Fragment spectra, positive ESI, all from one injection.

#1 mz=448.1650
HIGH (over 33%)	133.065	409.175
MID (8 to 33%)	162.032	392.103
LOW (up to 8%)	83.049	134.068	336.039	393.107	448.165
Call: Losses from the precursor: C4H8 to 392.103. Small ions: 83.049 C5H7O+. Retention time: 5.2 min.

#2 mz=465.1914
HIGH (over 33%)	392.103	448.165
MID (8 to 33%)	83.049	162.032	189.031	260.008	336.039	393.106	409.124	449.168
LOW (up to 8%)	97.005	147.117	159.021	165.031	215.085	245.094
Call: Losses from the precursor: NH3 to 448.165. Small ions: 83.049 C5H7O+. Retention time: 5.2 min.

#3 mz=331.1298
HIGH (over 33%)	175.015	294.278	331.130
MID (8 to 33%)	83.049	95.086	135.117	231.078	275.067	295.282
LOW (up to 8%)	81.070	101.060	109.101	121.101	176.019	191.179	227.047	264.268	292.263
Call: Best ion formula, uncertain: C12H24N2NaO5S+. This spectrum alone may not be enough to confirm it. (p = 0.64). Retention time: 5.2 min.
Peak formulas, by exact mass: 81.070: C6H9+ | 83.049: C5H7O+ | 95.086: C7H11+ | 101.060: C5H9O2+ | 109.101: C8H13+ | 227.047: C7H12N2NaO3S+ | 231.078: C7H16N2NaO3S+ | 275.067: C8H16N2NaO5S+ loss of C4H8 | 331.130: C12H24N2NaO5S+ precursor

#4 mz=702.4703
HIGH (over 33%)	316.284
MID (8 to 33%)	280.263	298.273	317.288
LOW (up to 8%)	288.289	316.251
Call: Ranked ion formulas (unconfirmed): C36H68N3O8S+ (score 0.13, explains 89%). Retention time: 5.2 min.

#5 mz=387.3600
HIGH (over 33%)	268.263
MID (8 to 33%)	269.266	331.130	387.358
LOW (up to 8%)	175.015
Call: Likely CCCCCCCCCCCCCC(=O)NCCC[N+](C)(C)CC(O)CO or a close isomer (C22H47N2O3, [M]+). (p = 0.72). Retention time: 5.4 min.
Peak formulas, by exact mass: 268.263: C17H34NO+ | 387.358: C22H47N2O3+ precursor
Ranked candidates for C22H47N2O3 [M]+: CCCCCCCCCCCCCC(=O)NCCC[N+](C)(C)CC(O)CO: 0.72 | something else: 0.28

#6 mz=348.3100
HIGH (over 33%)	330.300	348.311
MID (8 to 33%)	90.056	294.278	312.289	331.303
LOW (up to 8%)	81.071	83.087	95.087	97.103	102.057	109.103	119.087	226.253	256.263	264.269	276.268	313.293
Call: Best ion formula, uncertain: C19H42NO4+. This scan alone may not settle the call. (p = 0.64). Retention time: 5.4 min.
Peak formulas, by exact mass: 226.253: C15H32N+ | 256.263: C16H34NO+ loss of C3H8O3 | 264.269: C18H34N+ loss of CH8O4 | 276.268: C19H34N+ loss of H8O4 | 294.278: C19H36NO+ loss of 3 H2O | 312.289: C19H38NO2+ loss of 2 H2O | 330.300: C19H40NO3+ loss of H2O | 348.311: C19H42NO4+ precursor
Ranked candidates for C19H41NO4 [M+H]+: CCCCCCCCCCCCC[N+]([O-])(CCO)CCOCCO (in silico): 0.11 | something else: 0.89

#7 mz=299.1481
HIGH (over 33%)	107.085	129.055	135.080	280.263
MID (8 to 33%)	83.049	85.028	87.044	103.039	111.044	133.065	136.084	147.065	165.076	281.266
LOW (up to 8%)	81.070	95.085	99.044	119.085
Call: C15H23O6+; most likely C15H22O6 as [M+H]+. No structure assigned. This scan alone may not settle the call. (p = 0.80). Retention time: 5.4 min.
Peak formulas, by exact mass: 81.070: C6H9+ | 83.049: C5H7O+ | 85.028: C4H5O2+ | 87.044: C4H7O2+ | 95.085: C7H11+ | 99.044: C5H7O2+ | 103.039: C4H7O3+ | 107.085: C8H11+ | 111.044: C6H7O2+ | 119.085: C9H11+ | 129.055: C6H9O3+ | 133.065: C9H9O+ | 135.080: C9H11O+ | 147.065: C6H11O4+ | 165.076: C6H13O5+
Ranked candidates for C15H22O6 [M+H]+: Cc1ccc(C2OCC(O)C(C(O)C(O)CO)O2)cc1C: 0.13 | Cc1ccc(C2OC(CO)C(O)C(C(O)CO)O2)cc1C: 0.06 | Cc1ccc(C2OCC(O)C(C(O)C(O)CO)O2)c(C)c1: 0.04 | something else: 0.77

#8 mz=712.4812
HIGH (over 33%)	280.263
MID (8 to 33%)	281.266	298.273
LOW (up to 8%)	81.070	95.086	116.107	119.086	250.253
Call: Small ions: 119.086 C9H11+, 116.107 C6H14NO+. Retention time: 5.4 min.

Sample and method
Organisms in the study include: Homo sapiens, Propionibacterium acnes
Acquired on: Q Exactive
Preparation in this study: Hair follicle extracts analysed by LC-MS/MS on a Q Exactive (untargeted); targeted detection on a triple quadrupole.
Study: hair follicles propimycin detection
